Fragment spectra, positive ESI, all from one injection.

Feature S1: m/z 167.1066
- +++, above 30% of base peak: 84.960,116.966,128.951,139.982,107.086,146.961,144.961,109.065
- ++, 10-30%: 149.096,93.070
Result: Ion C10H15O2+, likely [M+H]+ of C10H14O2; structure open. Some main peaks are unassigned, so the spectrum may be mixed. Elutes at 2.4 min.

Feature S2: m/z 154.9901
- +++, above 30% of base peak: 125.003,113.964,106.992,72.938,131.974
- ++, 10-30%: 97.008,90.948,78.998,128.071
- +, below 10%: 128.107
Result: Reads as iron adduct ion (FeC4H7N2O+). Elutes at 2.4 min.

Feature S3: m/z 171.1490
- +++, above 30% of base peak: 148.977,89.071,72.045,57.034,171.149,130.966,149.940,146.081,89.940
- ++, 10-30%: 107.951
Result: Ion C9H19N2O+, likely [M+H]+ of C9H18N2O; structure open. Some main peaks are unassigned, so the spectrum may be mixed. Elutes at 2.4 min.

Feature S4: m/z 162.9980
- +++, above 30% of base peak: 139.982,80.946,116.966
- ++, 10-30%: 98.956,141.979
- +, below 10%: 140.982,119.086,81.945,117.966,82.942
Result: Reads as inorganic or metal-containing ion. Elutes at 2.4 min.

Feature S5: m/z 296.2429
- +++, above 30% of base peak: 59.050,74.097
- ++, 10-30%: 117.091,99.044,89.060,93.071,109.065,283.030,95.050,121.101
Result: Tentative composition C14H34NO5+. The call may need more than this one scan. Elutes at 2.4 min.
Annotated peaks: 121.101: C9H13+; 117.091: C6H13O2+; 109.065: C7H9O+; 99.044: C5H7O2+; 95.050: C6H7O+; 93.071: C7H9+; 89.060: C4H9O2+; 59.050: C3H7O+

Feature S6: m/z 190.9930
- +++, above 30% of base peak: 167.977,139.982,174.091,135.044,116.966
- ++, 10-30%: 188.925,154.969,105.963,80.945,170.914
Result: Reads as inorganic or metal-containing ion. Elutes at 2.2 min.

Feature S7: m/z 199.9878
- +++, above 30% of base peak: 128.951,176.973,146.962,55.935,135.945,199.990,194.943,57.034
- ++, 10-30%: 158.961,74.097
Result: Reads as inorganic or metal-containing ion. Elutes at 2.3 min.

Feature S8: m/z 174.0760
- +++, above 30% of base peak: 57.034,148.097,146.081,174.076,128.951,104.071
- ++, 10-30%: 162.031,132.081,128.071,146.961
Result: Tentative composition C7H12NO4+. Elutes at 2.2 min.

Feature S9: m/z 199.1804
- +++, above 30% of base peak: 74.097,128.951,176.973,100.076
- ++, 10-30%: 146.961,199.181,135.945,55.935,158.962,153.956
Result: The ion is C11H23N2O+. This scan alone may not settle the call. Some main peaks are unassigned, so the spectrum may be mixed. Elutes at 2.2 min.

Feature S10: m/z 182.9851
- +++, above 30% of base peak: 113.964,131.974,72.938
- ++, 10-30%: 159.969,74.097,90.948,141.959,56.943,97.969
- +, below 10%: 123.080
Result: Reads as inorganic or metal-containing ion. Elutes at 2.4 min.

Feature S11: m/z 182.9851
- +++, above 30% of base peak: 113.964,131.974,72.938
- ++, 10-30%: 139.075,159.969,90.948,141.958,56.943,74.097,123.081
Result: Reads as iron adduct ion (FeC5H7N2O2+). This scan alone may not settle the call. Elutes at 2.3 min.

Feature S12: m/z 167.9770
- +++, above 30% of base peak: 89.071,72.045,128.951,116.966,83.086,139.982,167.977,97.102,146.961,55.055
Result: Neutral losses: CO to 139.982. Elutes at 2.3 min.

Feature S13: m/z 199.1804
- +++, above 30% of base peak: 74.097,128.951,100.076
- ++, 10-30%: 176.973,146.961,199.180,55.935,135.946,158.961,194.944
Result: Ion C11H23N2O+, likely [M+H]+ of C11H22N2O; structure open. Some main peaks are unassigned, so the spectrum may be mixed. Elutes at 2.3 min.

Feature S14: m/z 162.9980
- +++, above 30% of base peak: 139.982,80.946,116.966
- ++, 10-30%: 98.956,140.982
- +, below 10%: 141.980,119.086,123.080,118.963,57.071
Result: Reads as inorganic or metal-containing ion. Elutes at 2.3 min.

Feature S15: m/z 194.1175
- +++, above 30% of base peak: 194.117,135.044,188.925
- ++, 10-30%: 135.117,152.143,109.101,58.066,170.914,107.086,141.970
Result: Ion C11H16NO2+, likely [M+H]+ of C11H15NO2; structure open. Elutes at 2.4 min.
Annotated peaks: 194.117: precursor; 135.117: C10H15+; 135.044: C8H7O2+; 109.101: C8H13+; 107.086: C8H11+; 58.066: C3H8N+

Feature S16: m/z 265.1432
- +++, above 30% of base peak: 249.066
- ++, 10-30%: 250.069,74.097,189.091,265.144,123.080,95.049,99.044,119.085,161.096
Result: Ion C15H21O4+, likely [M+H]+ of C15H20O4; structure open. Elutes at 2.4 min.

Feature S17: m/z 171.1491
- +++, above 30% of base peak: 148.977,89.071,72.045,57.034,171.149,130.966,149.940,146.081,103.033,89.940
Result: Ion C9H19N2O+, likely [M+H]+ of C9H18N2O; structure open. Some main peaks are unassigned, so the spectrum may be mixed. Elutes at 2.2 min.

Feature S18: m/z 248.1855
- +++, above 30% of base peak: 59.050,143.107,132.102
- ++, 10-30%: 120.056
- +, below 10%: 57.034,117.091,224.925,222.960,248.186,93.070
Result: Ion C12H26NO4+, likely [M+H]+ of C12H25NO4; structure open. Elutes at 2.3 min.
Annotated peaks: 248.186: precursor; 143.107: C8H15O2+; 132.102: C6H14NO2+; 117.091: C6H13O2+; 93.070: C7H9+; 59.050: C3H7O+; 57.034: C3H5O+
Ranked candidates for C12H25NO4 [M+H]+: CCCCCC(=O)OCCN(CCO)CCO (in silico), p=0.17; none of these, p=0.83

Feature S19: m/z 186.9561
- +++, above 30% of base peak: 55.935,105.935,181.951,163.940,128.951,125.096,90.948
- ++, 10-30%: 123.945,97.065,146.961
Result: Reads as inorganic or metal-containing ion. Elutes at 2.2 min.

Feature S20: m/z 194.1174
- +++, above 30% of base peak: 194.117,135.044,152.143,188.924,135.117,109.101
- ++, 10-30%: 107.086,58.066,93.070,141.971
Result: Ion C11H16NO2+, likely [M+H]+ of C11H15NO2; structure open. Elutes at 2.3 min.
Annotated peaks: 194.117: precursor; 135.117: C10H15+; 135.044: C8H7O2+; 109.101: C8H13+; 107.086: C8H11+; 93.070: C7H9+; 58.066: C3H8N+

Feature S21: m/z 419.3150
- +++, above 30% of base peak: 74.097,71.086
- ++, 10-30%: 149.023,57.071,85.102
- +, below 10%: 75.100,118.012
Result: The ion is C26H43O4+. Some main peaks are unassigned, so the spectrum may be mixed. Elutes at 2.3 min.

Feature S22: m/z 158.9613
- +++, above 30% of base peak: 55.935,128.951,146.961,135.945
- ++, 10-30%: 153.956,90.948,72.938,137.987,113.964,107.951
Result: Reads as inorganic or metal-containing ion. Elutes at 2.3 min.

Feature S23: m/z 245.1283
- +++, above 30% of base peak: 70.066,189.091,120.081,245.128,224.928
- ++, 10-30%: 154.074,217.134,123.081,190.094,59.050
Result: [M+H]+ of C14H16N2O2; probably cyclo(L-Phe-D-Pro), O=C1NC(Cc2ccccc2)C(=O)N2CCCC12 or a near isomer. Class: Carboxylic acids and derivatives. Elutes at 2.3 min.
Annotated peaks: 245.128: precursor; 217.134: C13H17N2O+; 189.091: C12H13O2+; 154.074: C7H10N2O2+•; 123.081: C8H11O+; 120.081: C8H10N+; 70.066: C4H8N+; 59.050: C3H7O+
Ranked candidates for C14H16N2O2 [M+H]+: cyclo(L-Phe-D-Pro), O=C1NC(Cc2ccccc2)C(=O)N2CCCC12, p=0.74; O=C1NC(=O)C(Cc2ccccc2)N2CCCC12, p=0.04; none of these, p=0.22

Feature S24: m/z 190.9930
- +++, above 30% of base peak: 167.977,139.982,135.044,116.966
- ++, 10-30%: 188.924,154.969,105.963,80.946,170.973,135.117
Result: Reads as inorganic or metal-containing ion. Elutes at 2.3 min.

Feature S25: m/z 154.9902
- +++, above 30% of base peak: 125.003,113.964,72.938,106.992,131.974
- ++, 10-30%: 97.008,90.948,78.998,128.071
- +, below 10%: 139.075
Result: Reads as iron adduct ion (FeC4H7N2O+). Elutes at 2.3 min.

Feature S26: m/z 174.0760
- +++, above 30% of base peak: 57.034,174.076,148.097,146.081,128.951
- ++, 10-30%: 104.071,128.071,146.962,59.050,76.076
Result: Tentative composition C7H12NO4+. Elutes at 2.4 min.
Annotated peaks: 174.076: precursor; 146.081: C6H12NO3+; 128.071: C6H10NO2+; 104.071: C4H10NO2+; 76.076: C3H10NO+; 59.050: C3H7O+; 57.034: C3H5O+

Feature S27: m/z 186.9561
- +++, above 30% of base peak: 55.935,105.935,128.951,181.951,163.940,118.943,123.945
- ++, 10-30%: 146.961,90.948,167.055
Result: Reads as inorganic or metal-containing ion. Elutes at 2.4 min.

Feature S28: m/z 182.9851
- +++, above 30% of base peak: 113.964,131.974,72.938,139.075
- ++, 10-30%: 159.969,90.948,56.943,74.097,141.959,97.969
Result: Reads as iron adduct ion (FeC5H7N2O2+). This scan alone may not settle the call. Elutes at 2.2 min.

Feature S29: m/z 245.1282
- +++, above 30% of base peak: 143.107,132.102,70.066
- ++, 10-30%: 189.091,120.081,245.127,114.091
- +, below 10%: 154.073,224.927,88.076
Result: Tentative composition C14H17N2O2+. Elutes at 2.2 min.

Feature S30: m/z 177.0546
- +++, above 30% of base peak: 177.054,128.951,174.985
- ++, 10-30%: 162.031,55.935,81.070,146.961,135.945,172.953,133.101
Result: Tentative composition C10H9O3+. Elutes at 2.2 min.

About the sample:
Source given for the study: environmental samples
MS platform: Q Exactive HF
Preparation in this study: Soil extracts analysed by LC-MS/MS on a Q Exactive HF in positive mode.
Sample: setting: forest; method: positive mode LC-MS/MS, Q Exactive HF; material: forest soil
Dataset: Tuebingen Forest Soil Meta-Metabolome
MassIVE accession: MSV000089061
